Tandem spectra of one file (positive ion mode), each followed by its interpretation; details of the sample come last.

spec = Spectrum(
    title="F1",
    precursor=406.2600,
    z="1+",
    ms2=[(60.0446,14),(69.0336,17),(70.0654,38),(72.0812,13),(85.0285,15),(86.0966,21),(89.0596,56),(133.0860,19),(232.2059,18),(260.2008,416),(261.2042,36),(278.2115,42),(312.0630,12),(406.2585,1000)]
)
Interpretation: Best ion formula, uncertain: C23H36NO5+. This scan alone may not settle the call. Estimated probability 0.69. Retention 4.0 min.
Fragment ions: 69.0336: C4H5O+ | 70.0654: C4H8N+ | 86.0966: C5H12N+ | 232.2059: C16H26N+ | 260.2008: C17H26NO+ | 278.2115: C17H28NO2+ | 406.2585: C23H36NO5+ (precursor)

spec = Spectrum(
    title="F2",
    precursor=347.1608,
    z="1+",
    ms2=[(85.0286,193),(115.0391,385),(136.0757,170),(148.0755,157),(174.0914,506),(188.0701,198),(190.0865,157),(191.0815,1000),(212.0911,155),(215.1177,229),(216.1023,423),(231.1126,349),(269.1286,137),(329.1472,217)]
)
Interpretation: Best ion formula, uncertain: C18H23N2O5+. Estimated probability 0.75. Retention 4.0 min.
Fragment ions: 85.0286: C4H5O2+ | 115.0391: C5H7O3+ | 136.0757: C8H10NO+ | 148.0755: C9H10NO+ | 174.0914: C11H12NO+ | 188.0701: C11H10NO2+ | 190.0865: C11H12NO2+ | 191.0815: C10H11N2O2+ | 212.0911: C10H14NO4+ | 215.1177: C13H15N2O+ | 216.1023: C13H14NO2+ | 231.1126: C13H15N2O2+ | 269.1286: C16H17N2O2+

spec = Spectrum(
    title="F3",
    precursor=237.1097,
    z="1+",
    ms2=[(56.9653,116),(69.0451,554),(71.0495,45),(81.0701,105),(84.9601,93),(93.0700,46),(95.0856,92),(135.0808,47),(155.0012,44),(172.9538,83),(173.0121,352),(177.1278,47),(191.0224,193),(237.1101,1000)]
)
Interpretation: Small ions: 95.0856 C7H11+, 93.0700 C7H9+, 81.0701 C6H9+, 71.0495 C4H7O+, 69.0451 C3H5N2+. Retention 4.0 min.

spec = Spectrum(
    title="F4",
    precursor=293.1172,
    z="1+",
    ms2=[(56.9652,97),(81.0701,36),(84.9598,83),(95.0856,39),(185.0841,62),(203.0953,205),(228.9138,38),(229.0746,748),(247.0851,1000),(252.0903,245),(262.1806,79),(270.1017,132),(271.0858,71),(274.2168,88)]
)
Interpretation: Best ion formula, uncertain: C19H17O3+. This spectrum alone may not be enough to confirm it. Much of the strong signal is not assigned to this ion. Retention 4.0 min.

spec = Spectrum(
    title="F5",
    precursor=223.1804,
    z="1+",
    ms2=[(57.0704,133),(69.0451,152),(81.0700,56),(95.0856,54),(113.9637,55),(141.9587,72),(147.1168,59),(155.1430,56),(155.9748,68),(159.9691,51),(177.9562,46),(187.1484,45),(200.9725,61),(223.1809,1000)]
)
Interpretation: Tentatively 1-imidazol-1-yldecan-3-one, CCCCCCCC(=O)CCn1ccnc1 (C13H22N2O, [M+H]+). Estimated probability 0.66. Retention 4.0 min.
Candidates for C13H22N2O [M+H]+, with the chance of each: 0.66 1-imidazol-1-yldecan-3-one, CCCCCCCC(=O)CCn1ccnc1 | 0.34 other
Fragment ions: 57.0704: C4H9+ | 69.0451: C3H5N2+ | 81.0700: C6H9+ | 95.0856: C7H11+ | 147.1168: C11H15+ | 155.1430: C10H19O+ | 223.1809: C13H23N2O+ (precursor)

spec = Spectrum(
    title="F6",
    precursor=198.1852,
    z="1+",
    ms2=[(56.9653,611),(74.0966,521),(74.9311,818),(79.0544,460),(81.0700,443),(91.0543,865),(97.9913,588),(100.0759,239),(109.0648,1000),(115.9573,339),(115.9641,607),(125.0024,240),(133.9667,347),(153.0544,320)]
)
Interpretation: Best ion formula, uncertain: C12H24NO+. Much of the strong signal is not assigned to this ion. Retention 4.0 min.

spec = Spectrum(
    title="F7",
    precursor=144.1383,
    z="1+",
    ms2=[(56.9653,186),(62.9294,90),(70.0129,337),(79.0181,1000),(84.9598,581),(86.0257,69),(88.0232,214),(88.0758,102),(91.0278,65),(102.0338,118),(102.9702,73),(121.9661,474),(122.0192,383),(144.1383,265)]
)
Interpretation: Likely formula C8H17NO ([M+H]+, ion C8H18NO+). Much of the strong signal is not assigned to this ion. Retention 4.0 min.

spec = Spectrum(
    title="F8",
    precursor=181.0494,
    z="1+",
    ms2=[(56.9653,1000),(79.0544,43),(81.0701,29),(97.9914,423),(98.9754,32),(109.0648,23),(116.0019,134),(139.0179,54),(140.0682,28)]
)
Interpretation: Best ion formula, uncertain: C9H9O4+. This spectrum alone may not be enough to confirm it. Much of the strong signal is not assigned to this ion. Retention 4.0 min.

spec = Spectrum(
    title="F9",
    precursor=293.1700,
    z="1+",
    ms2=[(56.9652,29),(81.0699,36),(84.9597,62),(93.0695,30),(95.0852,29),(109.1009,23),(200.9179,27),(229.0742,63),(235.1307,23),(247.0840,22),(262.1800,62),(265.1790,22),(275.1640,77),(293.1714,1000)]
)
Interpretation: Small ions: 95.0852 C7H11+, 93.0695 C7H9+, 81.0699 C6H9+. Retention 4.1 min.

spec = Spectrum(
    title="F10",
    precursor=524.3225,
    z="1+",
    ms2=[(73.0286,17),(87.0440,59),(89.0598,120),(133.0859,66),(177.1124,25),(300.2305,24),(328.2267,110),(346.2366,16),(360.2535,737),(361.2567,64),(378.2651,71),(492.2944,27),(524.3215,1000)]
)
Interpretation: Best ion formula, uncertain: C28H46NO8+. Estimated probability 0.64. Retention 4.1 min.
Fragment ions: 87.0440: C4H7O2+ | 328.2267: C21H30NO2+ | 360.2535: C22H34NO3+ | 378.2651: C22H36NO4+ | 524.3215: C28H46NO8+ (precursor)

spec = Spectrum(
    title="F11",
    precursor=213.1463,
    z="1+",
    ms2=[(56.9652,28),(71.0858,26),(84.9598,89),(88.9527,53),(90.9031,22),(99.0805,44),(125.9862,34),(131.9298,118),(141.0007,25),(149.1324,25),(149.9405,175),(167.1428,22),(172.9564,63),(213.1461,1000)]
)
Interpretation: Reads as inorganic or metal-containing ion. This scan alone may not settle the call. Estimated probability 0.78. Retention 4.1 min.

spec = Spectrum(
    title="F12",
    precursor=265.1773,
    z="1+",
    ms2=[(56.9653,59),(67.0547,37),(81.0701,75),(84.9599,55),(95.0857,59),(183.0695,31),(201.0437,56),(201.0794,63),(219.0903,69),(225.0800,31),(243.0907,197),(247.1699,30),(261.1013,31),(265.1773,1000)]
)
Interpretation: Small ions: 95.0857 C7H11+, 81.0701 C6H9+, 67.0547 C5H7+. Retention 4.1 min.

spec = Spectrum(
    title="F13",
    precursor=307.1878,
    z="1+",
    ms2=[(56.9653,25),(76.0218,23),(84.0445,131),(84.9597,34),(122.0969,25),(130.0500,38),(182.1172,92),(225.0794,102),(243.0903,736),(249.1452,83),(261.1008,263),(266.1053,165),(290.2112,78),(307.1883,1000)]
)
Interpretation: Small ions: 130.0500 C5H8NO3+, 84.0445 C4H6NO+. Retention 4.1 min.

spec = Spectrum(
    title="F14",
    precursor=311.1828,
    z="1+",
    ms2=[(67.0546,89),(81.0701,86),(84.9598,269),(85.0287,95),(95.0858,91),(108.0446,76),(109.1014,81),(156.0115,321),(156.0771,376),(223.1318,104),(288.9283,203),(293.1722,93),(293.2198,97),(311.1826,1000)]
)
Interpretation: Best ion formula, uncertain: C15H28NaO5+. This ion alone may not settle the call. Retention 4.1 min.

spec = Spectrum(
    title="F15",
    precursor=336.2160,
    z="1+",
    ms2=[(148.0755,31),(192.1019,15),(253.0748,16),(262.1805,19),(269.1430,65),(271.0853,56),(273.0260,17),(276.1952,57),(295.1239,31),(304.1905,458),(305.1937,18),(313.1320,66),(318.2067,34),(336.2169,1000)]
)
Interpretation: Best ion formula, uncertain: C19H30NO4+. Estimated probability 0.67. Retention 4.1 min.
Candidates for C19H29NO4 [M+H]+, with the chance of each: 0.05 CCCC(=O)C1=C(N2CCCCC2)CC(C)(C)C(C(=O)OC)C1=O | 0.05 COc1cc2c(cc1OC)C(C1(O)CCC(OC)CC1)CN(C)C2 | 0.90 other
Fragment ions: 148.0755: C9H10NO+ | 262.1805: C16H24NO2+ | 276.1952: C17H26NO2+ | 304.1905: C18H26NO3+ | 318.2067: C19H28NO3+ | 336.2169: C19H30NO4+ (precursor)

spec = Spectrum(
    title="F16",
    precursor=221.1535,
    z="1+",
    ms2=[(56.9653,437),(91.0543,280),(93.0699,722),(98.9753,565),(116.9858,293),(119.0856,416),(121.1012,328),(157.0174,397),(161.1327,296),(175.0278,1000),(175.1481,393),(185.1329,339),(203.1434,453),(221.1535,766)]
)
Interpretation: The ion is C14H21O2+. Estimated probability 0.98. Retention 4.1 min.
Fragment ions: 91.0543: C7H7+ | 93.0699: C7H9+ | 119.0856: C9H11+ | 121.1012: C9H13+ | 161.1327: C12H17+ | 175.1481: C13H19+ | 185.1329: C14H17+ | 203.1434: C14H19O+ | 221.1535: C14H21O2+ (precursor)

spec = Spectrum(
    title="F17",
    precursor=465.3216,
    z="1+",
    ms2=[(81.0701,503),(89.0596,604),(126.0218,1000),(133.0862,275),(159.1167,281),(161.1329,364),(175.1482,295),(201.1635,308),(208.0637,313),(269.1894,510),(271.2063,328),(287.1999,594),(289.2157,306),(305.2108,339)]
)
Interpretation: Likely formula C27H44O6 ([M+H]+, ion C27H45O6+). Estimated probability 0.91. Retention 4.1 min.
Fragment ions: 81.0701: C6H9+ | 159.1167: C12H15+ | 161.1329: C12H17+ | 175.1482: C13H19+ | 201.1635: C15H21+ | 271.2063: C19H27O+ | 287.1999: C19H27O2+ | 289.2157: C19H29O2+ | 305.2108: C19H29O3+

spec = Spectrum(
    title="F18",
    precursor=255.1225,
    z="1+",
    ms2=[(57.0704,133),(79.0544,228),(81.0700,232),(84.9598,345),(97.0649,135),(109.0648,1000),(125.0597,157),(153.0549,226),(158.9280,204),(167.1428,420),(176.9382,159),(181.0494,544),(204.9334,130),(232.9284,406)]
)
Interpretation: Likely formula C13H18O5 ([M+H]+, ion C13H19O5+). Estimated probability 0.79. Retention 4.1 min.
Fragment ions: 57.0704: C4H9+ | 79.0544: C6H7+ | 81.0700: C6H9+ | 97.0649: C6H9O+ | 109.0648: C7H9O+ | 125.0597: C7H9O2+ | 153.0549: C8H9O3+ | 167.1428: C11H19O+ | 181.0494: C9H9O4+

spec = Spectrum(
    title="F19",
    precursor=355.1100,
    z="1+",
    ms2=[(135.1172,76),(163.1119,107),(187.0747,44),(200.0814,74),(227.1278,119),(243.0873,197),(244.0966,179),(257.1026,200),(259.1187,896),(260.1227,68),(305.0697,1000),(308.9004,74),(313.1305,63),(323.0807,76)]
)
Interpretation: Small ions: 163.1119 C11H15O+, 135.1172 C10H15+. Retention 4.1 min.

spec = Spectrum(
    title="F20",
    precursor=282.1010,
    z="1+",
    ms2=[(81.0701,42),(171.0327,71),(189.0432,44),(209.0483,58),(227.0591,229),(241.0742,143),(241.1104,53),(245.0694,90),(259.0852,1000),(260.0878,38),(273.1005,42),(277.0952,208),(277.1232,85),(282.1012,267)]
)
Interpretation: Reads as metal adduct ion. Estimated probability 0.72. Retention 4.1 min.

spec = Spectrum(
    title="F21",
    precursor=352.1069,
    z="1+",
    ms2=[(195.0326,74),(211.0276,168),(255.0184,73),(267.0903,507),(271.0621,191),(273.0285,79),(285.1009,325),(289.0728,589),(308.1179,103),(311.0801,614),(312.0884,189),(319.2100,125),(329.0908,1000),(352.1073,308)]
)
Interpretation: Reads as metal adduct ion. Estimated probability 0.58. Retention 4.1 min.

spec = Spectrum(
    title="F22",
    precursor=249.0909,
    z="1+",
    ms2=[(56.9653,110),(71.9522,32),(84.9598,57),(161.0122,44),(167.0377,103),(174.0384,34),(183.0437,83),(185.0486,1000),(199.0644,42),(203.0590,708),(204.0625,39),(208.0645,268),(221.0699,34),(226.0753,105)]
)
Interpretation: Likely calcium adduct ion: CaC11H17N2O2+. Estimated probability 0.58. Retention 4.1 min.

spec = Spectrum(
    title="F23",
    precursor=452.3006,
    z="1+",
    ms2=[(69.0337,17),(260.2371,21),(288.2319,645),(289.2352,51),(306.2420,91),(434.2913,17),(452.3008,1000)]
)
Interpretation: Best ion formula, uncertain: C25H42NO6+. This scan alone may not settle the call. Estimated probability 0.86. Retention 4.2 min.
Fragment ions: 288.2319: C19H30NO+ | 306.2420: C19H32NO2+ | 452.3008: C25H42NO6+ (precursor)

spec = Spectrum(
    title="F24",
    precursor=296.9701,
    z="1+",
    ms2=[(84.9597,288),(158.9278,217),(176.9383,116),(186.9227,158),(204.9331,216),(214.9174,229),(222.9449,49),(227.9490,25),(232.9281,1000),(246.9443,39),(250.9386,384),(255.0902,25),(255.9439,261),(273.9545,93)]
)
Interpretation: Reads as inorganic or metal-containing ion. Estimated probability 0.80. Retention 4.2 min.

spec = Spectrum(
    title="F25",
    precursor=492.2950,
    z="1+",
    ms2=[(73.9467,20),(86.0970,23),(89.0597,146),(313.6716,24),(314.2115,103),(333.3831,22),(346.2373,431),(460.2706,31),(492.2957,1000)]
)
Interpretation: Best ion formula, uncertain: C27H42NO7+. Estimated probability 0.76. Retention 4.2 min.
Fragment ions: 86.0970: C5H12N+ | 314.2115: C20H28NO2+ | 346.2373: C21H32NO3+ | 460.2706: C26H38NO6+ | 492.2957: C27H42NO7+ (precursor)

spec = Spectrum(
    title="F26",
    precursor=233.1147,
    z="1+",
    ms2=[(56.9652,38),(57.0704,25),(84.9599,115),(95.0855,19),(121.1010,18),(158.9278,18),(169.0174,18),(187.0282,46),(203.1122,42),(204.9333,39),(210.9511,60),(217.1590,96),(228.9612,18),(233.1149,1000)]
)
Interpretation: Best ion formula, uncertain: C12H18NaO3+. This ion alone may not settle the call. Retention 4.2 min.

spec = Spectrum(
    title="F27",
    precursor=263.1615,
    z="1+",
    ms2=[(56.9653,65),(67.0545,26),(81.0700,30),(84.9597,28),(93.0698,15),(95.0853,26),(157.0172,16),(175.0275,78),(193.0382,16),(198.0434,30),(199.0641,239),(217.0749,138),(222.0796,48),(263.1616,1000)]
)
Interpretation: Best ion formula, uncertain: C14H24NaO3+. This spectrum alone may not be enough to confirm it. Retention 4.2 min.

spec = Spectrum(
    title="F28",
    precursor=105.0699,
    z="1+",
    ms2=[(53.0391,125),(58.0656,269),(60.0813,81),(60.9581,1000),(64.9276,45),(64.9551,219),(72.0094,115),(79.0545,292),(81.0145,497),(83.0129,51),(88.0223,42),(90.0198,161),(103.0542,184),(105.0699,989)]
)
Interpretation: The ion is C8H9+. Much of the strong signal is not assigned to this ion. Retention 4.2 min.

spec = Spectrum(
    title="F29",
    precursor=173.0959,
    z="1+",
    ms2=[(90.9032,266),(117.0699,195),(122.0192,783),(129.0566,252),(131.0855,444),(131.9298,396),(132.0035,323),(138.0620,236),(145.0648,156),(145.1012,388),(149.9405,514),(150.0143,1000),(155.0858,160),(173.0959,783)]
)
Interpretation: The ion is C12H13O+. Much of the strong signal is not assigned to this ion. Retention 4.3 min.

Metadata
Sample origin: Mus musculus
MS platform: Q Exactive
Study design: Mouse serum metabolomics comparing sleep-deprived mice with controls. Serum was collected at necropsy and analysed by untargeted LC-MS/MS in positive mode.
Material: serum
Strain: C57BL/6N
Method: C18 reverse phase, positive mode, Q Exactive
Treatment: control (no sleep deprivation)
Health: healthy
Extract: methanol-water (4:1)
Project: ONR Primary - plasma
Accession: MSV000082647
